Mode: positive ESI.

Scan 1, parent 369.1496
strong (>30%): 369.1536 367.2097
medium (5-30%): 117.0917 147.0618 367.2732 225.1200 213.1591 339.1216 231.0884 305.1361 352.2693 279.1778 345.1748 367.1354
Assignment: Best ion formula, uncertain: C16H26NaO8+. Another ion of the same compound would help confirm this. Eluted at 3.7 min.

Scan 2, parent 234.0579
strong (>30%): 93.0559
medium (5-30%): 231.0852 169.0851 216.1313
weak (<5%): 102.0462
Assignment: Likely formula C12H11NO2S ([M+H]+, ion C12H12NO2S+). Confidence 0.77. Eluted at 4.4 min.

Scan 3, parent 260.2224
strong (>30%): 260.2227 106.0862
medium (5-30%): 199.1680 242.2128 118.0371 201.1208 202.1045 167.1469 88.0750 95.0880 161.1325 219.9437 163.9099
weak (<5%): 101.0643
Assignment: Likely N,N-bis(2-hydroxyethyl)decanamide, CCCCCCCCCC(=O)N(CCO)CCO (C14H29NO3, [M+H]+). Likely class: Fatty Acyls. Confidence 0.70. Eluted at 4.5 min.
Possible structures for C14H29NO3 [M+H]+ (probability): N,N-bis(2-hydroxyethyl)decanamide, CCCCCCCCCC(=O)N(CCO)CCO: 0.70; none of these: 0.30
Annotated peaks: 88.0750: C4H10NO+; 106.0862: C4H12NO2+ (piece *N(CCO)CCO); 161.1325: C12H17+; 199.1680: C12H23O2+; 242.2128: C14H28NO2+; 260.2227: C14H30NO3+ precursor

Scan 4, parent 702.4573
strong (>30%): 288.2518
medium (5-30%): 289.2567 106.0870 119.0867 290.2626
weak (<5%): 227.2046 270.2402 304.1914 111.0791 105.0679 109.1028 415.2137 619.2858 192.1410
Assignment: Small ions: 119.0867 C9H11+, 106.0870 C4H12NO2+. Eluted at 5.2 min.

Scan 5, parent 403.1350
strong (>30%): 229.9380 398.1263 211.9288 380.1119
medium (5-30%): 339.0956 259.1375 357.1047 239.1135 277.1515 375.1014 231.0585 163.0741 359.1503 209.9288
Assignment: Unknown. Eluted at 5.3 min.

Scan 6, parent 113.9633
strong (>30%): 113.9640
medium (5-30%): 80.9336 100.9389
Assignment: Likely inorganic or metal-containing ion. This scan alone may not settle the call. Confidence 0.72. Eluted at 5.4 min.

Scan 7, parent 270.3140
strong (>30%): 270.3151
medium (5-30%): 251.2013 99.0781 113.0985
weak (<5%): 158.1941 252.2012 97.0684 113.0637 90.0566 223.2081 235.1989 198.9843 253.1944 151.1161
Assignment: Best ion formula, uncertain: C18H40N+. This scan alone may not settle the call. Eluted at 5.7 min.

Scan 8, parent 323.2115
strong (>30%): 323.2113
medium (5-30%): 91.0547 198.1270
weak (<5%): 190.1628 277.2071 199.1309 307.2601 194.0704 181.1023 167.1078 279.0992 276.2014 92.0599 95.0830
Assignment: Formula candidates: C21H27N2O+ (score 0.77, explains 43%). Top candidate: [M+H]+ of C21H26N2O. If C21H27N2O+: main product ions: 198.1270 C14H16N+, 181.1023 C14H13+, 91.0547 C7H7+. Eluted at 6.0 min.

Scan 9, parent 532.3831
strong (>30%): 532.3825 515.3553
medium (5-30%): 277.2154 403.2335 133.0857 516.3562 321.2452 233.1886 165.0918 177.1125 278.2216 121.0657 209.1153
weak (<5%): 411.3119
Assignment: Tentatively CC(C)(C)CC(C)(C)c1ccc(OCCOCCOCCOCCOCCOCCOCCO)cc1 (C28H50O8, [M+NH4]+). Likely class: Benzene and substituted derivatives. Confidence 0.69. Eluted at 6.1 min.
Possible structures for C28H50O8 [M+NH4]+ (probability): CC(C)(C)CC(C)(C)c1ccc(OCCOCCOCCOCCOCCOCCOCCO)cc1: 0.69; CCCCCC(C)(C)c1ccc(OCCOCCOCCOCCOCCOCCOCCO)cc1: 0.03; none of these: 0.28
Annotated peaks: 121.0657: C8H9O+; 165.0918: C10H13O2+; 233.1886: C16H25O+; 277.2154: C18H29O2+; 403.2335: C20H35O8+; 411.3119: C24H43O5+; 515.3553: C28H51O8+; 532.3825: C28H54NO8+ precursor

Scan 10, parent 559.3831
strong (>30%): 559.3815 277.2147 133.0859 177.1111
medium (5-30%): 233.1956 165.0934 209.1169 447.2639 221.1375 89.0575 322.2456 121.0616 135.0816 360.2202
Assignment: Small ions: 135.0816 C9H11O+. Eluted at 6.1 min.

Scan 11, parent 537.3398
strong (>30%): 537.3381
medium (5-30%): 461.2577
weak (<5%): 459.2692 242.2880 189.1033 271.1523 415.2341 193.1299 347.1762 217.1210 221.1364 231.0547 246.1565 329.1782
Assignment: Composition C28H50NaO8+; not identified further. Another ion of the same compound would help confirm this. Eluted at 6.1 min.

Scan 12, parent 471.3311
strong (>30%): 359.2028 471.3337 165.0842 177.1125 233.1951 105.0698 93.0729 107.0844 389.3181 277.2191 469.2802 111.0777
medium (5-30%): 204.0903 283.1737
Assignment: Composition C26H47O7+; not identified further. This scan alone may not settle the call. Some main peaks are unassigned, so the spectrum may be mixed. Eluted at 6.1 min.

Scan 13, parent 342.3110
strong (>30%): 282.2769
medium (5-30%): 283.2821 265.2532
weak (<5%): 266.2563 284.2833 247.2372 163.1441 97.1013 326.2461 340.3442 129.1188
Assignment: Formula candidates: C19H40N3O2+ (score 0.31, explains 54%). Eluted at 7.3 min.

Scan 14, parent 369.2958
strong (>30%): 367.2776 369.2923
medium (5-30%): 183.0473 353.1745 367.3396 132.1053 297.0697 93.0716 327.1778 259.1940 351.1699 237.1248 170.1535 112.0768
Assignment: Best ion formula, uncertain: C22H41O4+. This scan alone may not settle the call. Some main peaks are unassigned, so the spectrum may be mixed. Eluted at 7.5 min.

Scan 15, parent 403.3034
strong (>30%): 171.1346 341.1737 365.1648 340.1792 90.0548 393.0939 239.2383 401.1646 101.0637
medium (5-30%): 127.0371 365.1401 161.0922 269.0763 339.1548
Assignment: Composition C22H43O6+; not identified further. This scan alone may not settle the call. Some main peaks are unassigned, so the spectrum may be mixed. Eluted at 7.5 min.

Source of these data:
Source: Homo sapiens
MS platform: maXis
Preparation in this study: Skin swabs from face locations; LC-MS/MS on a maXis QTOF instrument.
Treatment: Colgate facial cleanser
Material: facial skin swab
Time: day 14, 84 hours after use
Data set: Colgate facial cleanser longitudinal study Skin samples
